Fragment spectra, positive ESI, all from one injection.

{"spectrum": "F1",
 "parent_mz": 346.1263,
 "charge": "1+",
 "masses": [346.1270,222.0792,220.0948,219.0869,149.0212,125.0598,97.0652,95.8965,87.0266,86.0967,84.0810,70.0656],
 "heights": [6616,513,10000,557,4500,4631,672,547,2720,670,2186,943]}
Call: Best ion formula, uncertain: C16H21NNaO6+. Retention time: 139 s.

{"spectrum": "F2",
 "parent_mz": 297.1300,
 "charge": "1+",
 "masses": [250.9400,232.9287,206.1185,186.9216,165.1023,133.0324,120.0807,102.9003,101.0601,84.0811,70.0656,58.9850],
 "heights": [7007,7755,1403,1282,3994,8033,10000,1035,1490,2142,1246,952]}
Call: Fragments with one fitting formula: 101.0601 C5H9O2+, 84.0811 C5H10N+, 70.0656 C4H8N+. Commonly read as 84.0811 (lysine or pipecolate immonium), though other structures fit. No confident formula. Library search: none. Retention time: 132 s.

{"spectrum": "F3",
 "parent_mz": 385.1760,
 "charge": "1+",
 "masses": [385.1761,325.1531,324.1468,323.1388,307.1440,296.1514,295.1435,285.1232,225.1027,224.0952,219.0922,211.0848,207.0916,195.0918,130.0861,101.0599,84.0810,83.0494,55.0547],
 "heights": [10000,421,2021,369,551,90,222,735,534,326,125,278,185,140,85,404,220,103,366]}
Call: Fragments with one fitting formula: 84.0810 C5H10N+, 55.0547 C4H7+. Ranked ion formulas (unconfirmed): C21H25N2O5+, score 0.69. The first would be C21H24N2O5 as [M+H]+. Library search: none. Retention time: 132 s.

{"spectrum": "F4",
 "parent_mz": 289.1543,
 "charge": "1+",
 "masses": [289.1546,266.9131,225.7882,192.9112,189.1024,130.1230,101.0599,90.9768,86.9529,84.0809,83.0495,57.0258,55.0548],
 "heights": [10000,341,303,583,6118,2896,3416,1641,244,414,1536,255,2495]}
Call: Fragments with one fitting formula: 130.1230 C7H16NO+, 83.0495 C5H7O+, 55.0548 C4H7+. Ranked ion formulas (unconfirmed): C16H21N2O3+, score 0.82. The first would be C16H20N2O3 as [M+H]+. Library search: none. Retention time: 131 s.

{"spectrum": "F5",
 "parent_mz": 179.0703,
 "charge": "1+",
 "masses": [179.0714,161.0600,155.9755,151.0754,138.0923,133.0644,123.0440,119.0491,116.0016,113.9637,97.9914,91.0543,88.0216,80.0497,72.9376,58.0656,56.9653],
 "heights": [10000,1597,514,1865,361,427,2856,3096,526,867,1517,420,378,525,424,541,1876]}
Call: Losses from the precursor: H2O to 161.0600, CO to 151.0754, CH2O2 to 133.0644, C2H4O2 to 119.0491. Likely formula C10H10O3 ([M+H]+, ion C10H11O3+). Retention time: 135 s.
Possible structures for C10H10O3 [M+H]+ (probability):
- 0.09 5,6-dihydroxy-2-methyl-2,3-dihydroinden-1-one, CC1Cc2cc(O)c(O)cc2C1=O
- 0.05 Coniferyl aldehyde, COc1cc(C=CC=O)ccc1O
- 0.86 other

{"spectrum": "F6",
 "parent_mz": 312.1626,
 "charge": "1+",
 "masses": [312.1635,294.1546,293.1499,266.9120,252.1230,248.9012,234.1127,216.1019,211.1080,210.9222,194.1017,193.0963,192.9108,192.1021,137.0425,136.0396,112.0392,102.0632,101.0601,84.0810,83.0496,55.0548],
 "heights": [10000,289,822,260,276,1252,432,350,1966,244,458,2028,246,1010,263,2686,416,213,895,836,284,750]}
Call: Fragments with one fitting formula: 101.0601 C5H9O2+, 84.0810 C5H10N+, 55.0548 C4H7+. Commonly read as 84.0810 (lysine or pipecolate immonium), though other structures fit. No confident formula. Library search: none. Retention time: 140 s.

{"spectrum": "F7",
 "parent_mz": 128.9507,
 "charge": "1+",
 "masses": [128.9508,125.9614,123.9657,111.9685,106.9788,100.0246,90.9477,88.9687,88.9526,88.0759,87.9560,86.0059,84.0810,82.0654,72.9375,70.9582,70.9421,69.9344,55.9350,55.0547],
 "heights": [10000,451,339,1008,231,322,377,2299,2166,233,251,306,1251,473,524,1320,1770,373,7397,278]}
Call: Reads as inorganic or metal-containing ion. Retention time: 133 s.

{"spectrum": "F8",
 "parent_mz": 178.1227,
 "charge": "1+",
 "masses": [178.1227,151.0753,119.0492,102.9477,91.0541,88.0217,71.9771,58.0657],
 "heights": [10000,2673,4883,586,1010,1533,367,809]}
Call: Losses from the precursor: C3H9N to 119.0492. Ion formula C11H16NO+; adduct and structure open. This scan alone may not settle the call. Retention time: 138 s.
Possible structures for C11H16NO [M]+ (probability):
- 0.26 (2-formylphenyl)methyl-trimethylazanium, C[N+](C)(C)Cc1ccccc1C=O
- 0.16 trimethyl(phenacyl)azanium, C[N+](C)(C)CC(=O)c1ccccc1
- 0.08 (3-formylphenyl)methyl-trimethylazanium, C[N+](C)(C)Cc1cccc(C=O)c1
- 0.05 (4-formylphenyl)methyl-trimethylazanium, C[N+](C)(C)Cc1ccc(C=O)cc1
- 0.45 other

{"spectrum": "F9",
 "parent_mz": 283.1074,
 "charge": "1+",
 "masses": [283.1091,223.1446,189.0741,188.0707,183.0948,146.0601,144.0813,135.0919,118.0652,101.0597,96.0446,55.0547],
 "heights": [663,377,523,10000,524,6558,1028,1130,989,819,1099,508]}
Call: Ion formula C16H15N2O3+; adduct and structure open. This scan alone may not settle the call. Retention time: 136 s.
Possible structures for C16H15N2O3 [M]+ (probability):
- 0.18 O=C(O)C(Cc1c[nH]c2ccccc12)[n+]1cccc(O)c1 (in silico)
- 0.82 other

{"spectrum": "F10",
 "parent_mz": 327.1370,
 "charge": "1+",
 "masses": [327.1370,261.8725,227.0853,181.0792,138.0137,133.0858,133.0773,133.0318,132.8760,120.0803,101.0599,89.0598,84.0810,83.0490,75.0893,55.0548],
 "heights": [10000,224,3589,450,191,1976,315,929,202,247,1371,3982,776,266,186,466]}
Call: Losses from the precursor: C6H10O4 to 181.0792. Fragments with one fitting formula: 89.0598 C4H9O2+, 84.0810 C5H10N+, 55.0548 C4H7+. Commonly read as 89.0598 (polyethylene glycol unit), 84.0810 (lysine or pipecolate immonium), though other structures fit. Ranked ion formulas (unconfirmed): C15H23N2O4S+, score 0.46. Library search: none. Retention time: 134 s.

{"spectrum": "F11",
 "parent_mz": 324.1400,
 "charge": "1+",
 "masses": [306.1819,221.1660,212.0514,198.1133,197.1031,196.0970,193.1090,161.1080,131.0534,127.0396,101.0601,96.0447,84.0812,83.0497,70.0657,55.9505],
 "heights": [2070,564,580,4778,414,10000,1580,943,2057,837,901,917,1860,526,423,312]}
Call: Fragments with one fitting formula: 101.0601 C5H9O2+, 96.0447 C5H6NO+, 84.0812 C5H10N+. Commonly read as 84.0812 (lysine or pipecolate immonium), though other structures fit. No confident formula. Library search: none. Retention time: 140 s.

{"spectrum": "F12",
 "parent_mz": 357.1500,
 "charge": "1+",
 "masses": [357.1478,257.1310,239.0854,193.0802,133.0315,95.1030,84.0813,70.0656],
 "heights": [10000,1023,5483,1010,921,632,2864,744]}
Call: Fragments with one fitting formula: 84.0813 C5H10N+, 70.0656 C4H8N+. Commonly read as 84.0813 (lysine or pipecolate immonium), though other structures fit. Ranked ion formulas (unconfirmed): C13H29N2O5S2+, score 0.11. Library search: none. Retention time: 134 s.

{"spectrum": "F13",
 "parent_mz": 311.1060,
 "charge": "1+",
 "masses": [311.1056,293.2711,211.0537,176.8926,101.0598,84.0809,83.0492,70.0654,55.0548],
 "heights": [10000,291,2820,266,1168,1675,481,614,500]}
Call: Fragments with one fitting formula: 84.0809 C5H10N+, 70.0654 C4H8N+, 55.0548 C4H7+. Commonly read as 84.0809 (lysine or pipecolate immonium), 70.0654 (proline immonium), though other structures fit. Ranked ion formulas (unconfirmed): C14H19N2O4S+, score 0.53. The first would be C14H18N2O4S as [M+H]+. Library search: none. Retention time: 130 s.

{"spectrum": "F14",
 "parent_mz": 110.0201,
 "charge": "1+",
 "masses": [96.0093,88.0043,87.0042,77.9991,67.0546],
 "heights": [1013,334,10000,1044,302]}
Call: Likely magnesium adduct ion: MgC2H4N3O+. This scan alone may not settle the call. Retention time: 137 s.

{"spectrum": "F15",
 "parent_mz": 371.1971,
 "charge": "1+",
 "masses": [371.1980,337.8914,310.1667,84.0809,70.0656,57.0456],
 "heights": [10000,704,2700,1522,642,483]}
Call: Best ion formula, uncertain: C21H27N2O4+. Retention time: 135 s.

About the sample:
Species: Rattus norvegicus
Instrument: Q Exactive
Preparation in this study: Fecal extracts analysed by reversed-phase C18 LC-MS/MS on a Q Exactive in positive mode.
Material: feces
Treatment: prebiotic diet
Project: ONR Primary - Rat - fecal
Repository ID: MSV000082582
